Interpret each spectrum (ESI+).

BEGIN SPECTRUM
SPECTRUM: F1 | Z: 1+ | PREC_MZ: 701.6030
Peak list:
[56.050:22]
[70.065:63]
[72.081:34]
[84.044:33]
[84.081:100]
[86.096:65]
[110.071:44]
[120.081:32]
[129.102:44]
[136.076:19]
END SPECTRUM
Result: Candidate ion formulas, none certain: C40H81N2O7+ 0.55. If C40H81N2O7+: fragments: 136.076 C8H10NO+, 129.102 C6H13N2O+, 120.081 C8H10N+, 86.096 C5H12N+, 84.081 C5H10N+, 84.044 C4H6NO+, 72.081 C4H10N+, 70.065 C4H8N+, 56.050 C3H6N+. tR 367 s.

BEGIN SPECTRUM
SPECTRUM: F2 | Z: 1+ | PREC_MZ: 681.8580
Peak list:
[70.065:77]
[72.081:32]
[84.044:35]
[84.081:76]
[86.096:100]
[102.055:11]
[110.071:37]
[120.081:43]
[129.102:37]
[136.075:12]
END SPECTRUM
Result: Fragments with one fitting formula: 136.075 C8H10NO+, 129.102 C6H13N2O+, 120.081 C8H10N+, 110.071 C5H8N3+, 102.055 C4H8NO2+, 86.096 C5H12N+, 84.081 C5H10N+, 84.044 C4H6NO+, 72.081 C4H10N+, 70.065 C4H8N+. tR 358 s.

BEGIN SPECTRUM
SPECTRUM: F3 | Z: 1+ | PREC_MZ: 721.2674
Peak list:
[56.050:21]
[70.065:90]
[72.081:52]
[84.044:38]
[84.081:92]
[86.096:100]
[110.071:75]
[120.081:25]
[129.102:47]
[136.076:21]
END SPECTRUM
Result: Fragments with one fitting formula: 136.076 C8H10NO+, 129.102 C6H13N2O+, 120.081 C8H10N+, 110.071 C5H8N3+, 86.096 C5H12N+, 84.081 C5H10N+, 84.044 C4H6NO+, 72.081 C4H10N+, 70.065 C4H8N+, 56.050 C3H6N+. tR 365 s.

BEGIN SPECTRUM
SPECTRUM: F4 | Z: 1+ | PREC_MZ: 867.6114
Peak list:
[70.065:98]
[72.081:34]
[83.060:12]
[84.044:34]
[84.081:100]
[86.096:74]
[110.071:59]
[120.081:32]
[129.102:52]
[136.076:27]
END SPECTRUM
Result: Fragments with one fitting formula: 136.076 C8H10NO+, 129.102 C6H13N2O+, 120.081 C8H10N+, 110.071 C5H8N3+, 86.096 C5H12N+, 84.081 C5H10N+, 84.044 C4H6NO+, 83.060 C4H7N2+, 72.081 C4H10N+, 70.065 C4H8N+. tR 369 s.

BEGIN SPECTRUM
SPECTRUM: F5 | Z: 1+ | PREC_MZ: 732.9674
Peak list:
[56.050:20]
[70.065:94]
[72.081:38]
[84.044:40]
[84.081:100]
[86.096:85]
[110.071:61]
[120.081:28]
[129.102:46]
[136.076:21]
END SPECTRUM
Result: Fragments with one fitting formula: 136.076 C8H10NO+, 129.102 C6H13N2O+, 120.081 C8H10N+, 110.071 C5H8N3+, 86.096 C5H12N+, 84.081 C5H10N+, 84.044 C4H6NO+, 72.081 C4H10N+, 70.065 C4H8N+, 56.050 C3H6N+. tR 367 s.

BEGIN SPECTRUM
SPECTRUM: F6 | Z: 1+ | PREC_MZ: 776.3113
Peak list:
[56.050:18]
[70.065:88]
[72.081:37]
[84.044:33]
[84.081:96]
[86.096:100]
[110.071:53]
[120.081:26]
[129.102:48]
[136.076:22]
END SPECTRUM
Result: Fragments with one fitting formula: 136.076 C8H10NO+, 129.102 C6H13N2O+, 120.081 C8H10N+, 110.071 C5H8N3+, 86.096 C5H12N+, 84.081 C5H10N+, 84.044 C4H6NO+, 72.081 C4H10N+, 70.065 C4H8N+, 56.050 C3H6N+. tR 365 s.

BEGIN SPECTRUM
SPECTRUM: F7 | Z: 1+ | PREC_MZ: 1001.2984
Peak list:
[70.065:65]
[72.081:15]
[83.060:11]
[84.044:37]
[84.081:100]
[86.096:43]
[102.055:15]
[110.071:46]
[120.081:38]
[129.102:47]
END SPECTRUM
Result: Fragments with one fitting formula: 129.102 C6H13N2O+, 120.081 C8H10N+, 110.071 C5H8N3+, 102.055 C4H8NO2+, 86.096 C5H12N+, 84.081 C5H10N+, 84.044 C4H6NO+, 83.060 C4H7N2+, 72.081 C4H10N+, 70.065 C4H8N+. tR 366 s.

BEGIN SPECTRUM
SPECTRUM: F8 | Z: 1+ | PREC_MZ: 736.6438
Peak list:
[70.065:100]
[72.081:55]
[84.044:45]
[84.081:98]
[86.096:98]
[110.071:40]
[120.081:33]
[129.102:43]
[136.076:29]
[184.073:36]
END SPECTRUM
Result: Fragments with one fitting formula: 136.076 C8H10NO+, 129.102 C6H13N2O+, 120.081 C8H10N+, 110.071 C5H8N3+, 86.096 C5H12N+, 84.081 C5H10N+, 84.044 C4H6NO+, 72.081 C4H10N+, 70.065 C4H8N+. tR 358 s.

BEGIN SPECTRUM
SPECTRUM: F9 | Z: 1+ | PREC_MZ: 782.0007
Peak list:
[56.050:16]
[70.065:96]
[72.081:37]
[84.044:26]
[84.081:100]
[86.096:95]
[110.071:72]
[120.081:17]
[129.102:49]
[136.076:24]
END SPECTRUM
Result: Fragments with one fitting formula: 136.076 C8H10NO+, 129.102 C6H13N2O+, 120.081 C8H10N+, 110.071 C5H8N3+, 86.096 C5H12N+, 84.081 C5H10N+, 84.044 C4H6NO+, 72.081 C4H10N+, 70.065 C4H8N+, 56.050 C3H6N+. tR 367 s.

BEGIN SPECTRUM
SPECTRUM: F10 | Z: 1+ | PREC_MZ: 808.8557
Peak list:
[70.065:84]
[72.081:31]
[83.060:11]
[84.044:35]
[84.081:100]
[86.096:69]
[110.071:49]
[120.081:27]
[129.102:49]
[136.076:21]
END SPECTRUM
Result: Fragments with one fitting formula: 136.076 C8H10NO+, 129.102 C6H13N2O+, 120.081 C8H10N+, 110.071 C5H8N3+, 86.096 C5H12N+, 84.081 C5H10N+, 84.044 C4H6NO+, 83.060 C4H7N2+, 72.081 C4H10N+, 70.065 C4H8N+. tR 370 s.

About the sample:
Species: Mus musculus
MS platform: Q Exactive
Study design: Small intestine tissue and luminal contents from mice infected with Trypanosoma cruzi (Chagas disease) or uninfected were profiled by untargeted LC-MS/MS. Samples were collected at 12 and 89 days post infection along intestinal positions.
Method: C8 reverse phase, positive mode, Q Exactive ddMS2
Time: 12 days post infection
Treatment: uninfected control
Distance from anus: 15 cm
Setting: ileum
Health: healthy
Material: small intestine tissue
Title: Mice GIMap Small-Intestine Positive
